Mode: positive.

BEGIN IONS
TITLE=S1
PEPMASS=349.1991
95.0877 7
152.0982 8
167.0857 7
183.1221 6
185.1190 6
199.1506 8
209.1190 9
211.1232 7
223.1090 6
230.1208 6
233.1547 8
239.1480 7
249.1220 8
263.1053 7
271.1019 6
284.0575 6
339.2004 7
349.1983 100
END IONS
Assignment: Best ion formula, uncertain: C20H29O5+. A better scan would help confirm this. Retention time: 4.1 min.

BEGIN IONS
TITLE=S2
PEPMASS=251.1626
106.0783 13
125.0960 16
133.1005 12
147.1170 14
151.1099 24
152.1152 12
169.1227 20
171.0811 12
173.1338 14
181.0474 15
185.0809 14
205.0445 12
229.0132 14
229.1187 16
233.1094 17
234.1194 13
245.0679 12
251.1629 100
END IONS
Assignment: Composition C15H23O3+; not identified further. A better scan would help confirm this. Retention time: 4.0 min.

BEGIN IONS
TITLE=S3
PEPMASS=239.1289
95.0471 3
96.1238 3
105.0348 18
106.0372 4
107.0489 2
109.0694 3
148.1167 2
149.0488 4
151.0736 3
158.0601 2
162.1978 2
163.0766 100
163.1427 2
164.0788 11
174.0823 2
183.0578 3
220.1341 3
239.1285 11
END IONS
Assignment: C13H19O4+; most likely C13H18O4 as [M+H]+. No structure assigned. A better scan would help confirm this. Retention time: 4.0 min.
Candidates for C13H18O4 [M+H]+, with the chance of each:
1-(2-hydroxypropoxy)propan-2-yl benzoate, CC(O)COCC(C)OC(=O)c1ccccc1 (0.17)
1-(1-hydroxypropan-2-yloxy)propan-2-yl benzoate, CC(CO)OCC(C)OC(=O)c1ccccc1 (0.08)
2-(2-hydroxypropoxy)propyl benzoate, CC(O)COC(C)COC(=O)c1ccccc1 (0.08)
3-(3-hydroxypropoxy)propyl benzoate, O=C(OCCCOCCCO)c1ccccc1 (0.05)
2-(1-hydroxypropan-2-yloxy)propyl benzoate, CC(CO)OC(C)COC(=O)c1ccccc1 (0.04)
something else (0.58)
Peak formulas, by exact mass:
239.1285: precursor
163.0766: C10H11O2+ (C3H8O2 lost)
105.0348: C7H5O+

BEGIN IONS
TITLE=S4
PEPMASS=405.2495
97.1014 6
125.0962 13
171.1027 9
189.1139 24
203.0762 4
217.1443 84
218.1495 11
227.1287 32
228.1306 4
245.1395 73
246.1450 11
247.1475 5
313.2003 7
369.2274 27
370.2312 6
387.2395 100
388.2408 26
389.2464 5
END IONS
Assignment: Best ion formula, uncertain: C20H37O8+. Retention time: 4.1 min.
Peak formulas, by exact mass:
387.2395: C20H35O7+ (H2O lost)
369.2274: C20H33O6+ (2 H2O lost)
313.2003: C17H29O5+ (C3H8O3 lost)
245.1395: C12H21O5+
227.1287: C12H19O4+
217.1443: C11H21O4+
189.1139: C9H17O4+
171.1027: C9H15O3+
125.0962: C8H13O+
97.1014: C7H13+

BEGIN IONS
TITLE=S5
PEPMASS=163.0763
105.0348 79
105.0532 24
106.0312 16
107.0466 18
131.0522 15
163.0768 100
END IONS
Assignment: C10H11O2+; most likely C10H10O2 as [M+H]+. No structure assigned. A better scan would help confirm this. Retention time: 4.1 min.
Candidates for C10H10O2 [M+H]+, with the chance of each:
Allyl benzoate, C=CCOC(=O)c1ccccc1 (0.31)
2,5-dimethoxybicyclo[4.2.0]octa-1,3,5,7-tetraene, COc1ccc(OC)c2c1C=C2 (0.07)
2-(4-hydroxyphenyl)cyclopropane-1-carbaldehyde, O=CC1CC1c1ccc(O)cc1 (0.04)
something else (0.58)
Peak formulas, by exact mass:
163.0768: precursor
105.0348: C7H5O+ (C3H6O lost)

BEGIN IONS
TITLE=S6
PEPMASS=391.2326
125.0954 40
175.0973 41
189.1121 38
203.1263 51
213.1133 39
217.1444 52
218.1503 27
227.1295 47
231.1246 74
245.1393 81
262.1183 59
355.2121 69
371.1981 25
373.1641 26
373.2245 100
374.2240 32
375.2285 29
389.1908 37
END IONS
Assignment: Best ion formula, uncertain: C19H35O8+. Retention time: 3.9 min.
Peak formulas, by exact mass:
373.2245: C19H33O7+ (H2O lost)
355.2121: C19H31O6+ (2 H2O lost)
245.1393: C12H21O5+
231.1246: C11H19O5+
227.1295: C12H19O4+
217.1444: C11H21O4+
213.1133: C11H17O4+
203.1263: C10H19O4+
189.1121: C9H17O4+
175.0973: C8H15O4+
125.0954: C8H13O+

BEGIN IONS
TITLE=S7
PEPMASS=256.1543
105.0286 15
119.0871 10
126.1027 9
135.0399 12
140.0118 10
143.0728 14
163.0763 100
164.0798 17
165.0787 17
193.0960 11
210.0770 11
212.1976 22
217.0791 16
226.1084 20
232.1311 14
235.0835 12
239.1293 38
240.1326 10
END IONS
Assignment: C13H22NO4+; most likely C13H18O4 as [M+NH4]+. No structure assigned. A better scan would help confirm this. Retention time: 4.1 min.
Peak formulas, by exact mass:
239.1293: C13H19O4+ (NH3 lost)
226.1084: C11H16NO4+ (C2H6 lost)
163.0763: C10H11O2+ (C3H11NO2 lost)
119.0871: C9H11+

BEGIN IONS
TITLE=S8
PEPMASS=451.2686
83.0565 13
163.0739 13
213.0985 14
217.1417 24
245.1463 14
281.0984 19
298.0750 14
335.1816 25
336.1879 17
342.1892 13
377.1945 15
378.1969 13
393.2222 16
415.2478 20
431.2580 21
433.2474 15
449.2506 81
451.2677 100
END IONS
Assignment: Losses from the precursor: 2 H2O to 415.2478. Retention time: 4.0 min.

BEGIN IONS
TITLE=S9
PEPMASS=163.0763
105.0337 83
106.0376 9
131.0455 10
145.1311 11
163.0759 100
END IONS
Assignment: Composition C10H11O2+; not identified further. A better scan would help confirm this. Retention time: 4.0 min.
Candidates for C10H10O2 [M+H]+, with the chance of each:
3-methoxy-1-phenylprop-2-en-1-one, COC=CC(=O)c1ccccc1 (0.11)
Benzoylacetone, CC(=O)CC(=O)c1ccccc1 (0.04)
something else (0.85)
Peak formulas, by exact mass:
163.0759: precursor
105.0337: C7H5O+ (C3H6O lost)

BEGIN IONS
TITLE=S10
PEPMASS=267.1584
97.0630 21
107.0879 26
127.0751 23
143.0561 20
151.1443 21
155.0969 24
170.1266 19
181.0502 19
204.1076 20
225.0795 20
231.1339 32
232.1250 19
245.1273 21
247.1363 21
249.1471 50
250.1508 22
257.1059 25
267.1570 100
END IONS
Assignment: Best ion formula, uncertain: C15H23O4+. Much of the strong signal is not assigned to this ion. Retention time: 3.9 min.

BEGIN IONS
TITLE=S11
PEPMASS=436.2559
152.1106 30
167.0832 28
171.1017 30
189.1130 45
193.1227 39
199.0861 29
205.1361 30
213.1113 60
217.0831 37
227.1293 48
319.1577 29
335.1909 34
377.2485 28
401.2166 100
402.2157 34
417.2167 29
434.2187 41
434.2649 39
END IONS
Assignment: Best ion formula, uncertain: C20H38NO9+. A better scan would help confirm this. Retention time: 4.1 min.
Peak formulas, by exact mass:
402.2157: C19H32NO8+ (CH6O lost)
401.2166: C20H33O8+ (H2O + NH3 lost)
319.1577: C18H23O5+
227.1293: C12H19O4+
213.1113: C11H17O4+
193.1227: C12H17O2+
189.1130: C9H17O4+
171.1017: C9H15O3+

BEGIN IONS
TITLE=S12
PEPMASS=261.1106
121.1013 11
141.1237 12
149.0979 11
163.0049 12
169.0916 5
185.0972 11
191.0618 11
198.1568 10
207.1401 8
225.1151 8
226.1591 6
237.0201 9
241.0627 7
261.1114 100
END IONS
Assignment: Best ion formula, uncertain: C13H18NaO4+. Another ion of the same compound would help confirm this. Retention time: 3.9 min.

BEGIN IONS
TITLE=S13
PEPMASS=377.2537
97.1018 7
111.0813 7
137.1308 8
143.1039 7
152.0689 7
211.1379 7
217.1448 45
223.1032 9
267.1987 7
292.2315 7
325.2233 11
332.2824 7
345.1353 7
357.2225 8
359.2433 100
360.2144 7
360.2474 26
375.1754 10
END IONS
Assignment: Best ion formula, uncertain: C19H37O7+. Retention time: 4.0 min.
Peak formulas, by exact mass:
359.2433: C19H35O6+ (H2O lost)
325.2233: C15H33O7+ (C4H4 lost)
267.1987: C16H27O3+
217.1448: C11H21O4+
137.1308: C10H17+
111.0813: C7H11O+
97.1018: C7H13+

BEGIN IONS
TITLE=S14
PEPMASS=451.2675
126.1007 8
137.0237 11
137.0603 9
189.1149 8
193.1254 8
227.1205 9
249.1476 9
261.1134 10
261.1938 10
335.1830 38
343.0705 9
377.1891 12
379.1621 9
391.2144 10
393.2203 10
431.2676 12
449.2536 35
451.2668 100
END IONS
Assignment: No annotation. Retention time: 4.0 min.

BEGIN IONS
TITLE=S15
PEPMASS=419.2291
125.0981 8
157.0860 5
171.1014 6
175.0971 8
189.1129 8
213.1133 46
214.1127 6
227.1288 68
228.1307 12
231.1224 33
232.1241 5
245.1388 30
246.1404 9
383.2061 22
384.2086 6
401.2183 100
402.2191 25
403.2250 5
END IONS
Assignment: Best ion formula, uncertain: C20H35O9+. Retention time: 4.1 min.
Peak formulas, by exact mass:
401.2183: C20H33O8+ (H2O lost)
383.2061: C20H31O7+ (2 H2O lost)
245.1388: C12H21O5+
231.1224: C11H19O5+
227.1288: C12H19O4+
213.1133: C11H17O4+
189.1129: C9H17O4+
175.0971: C8H15O4+
171.1014: C9H15O3+
157.0860: C8H13O3+

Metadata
Mass spectrometer: maXis
Study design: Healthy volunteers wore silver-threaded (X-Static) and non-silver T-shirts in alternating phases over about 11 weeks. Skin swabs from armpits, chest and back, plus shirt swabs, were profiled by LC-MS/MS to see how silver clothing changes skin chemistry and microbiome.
Run type: blank
Method: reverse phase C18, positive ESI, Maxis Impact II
Study: Lululemon clothes study
Tags: clothes, beauty
Repository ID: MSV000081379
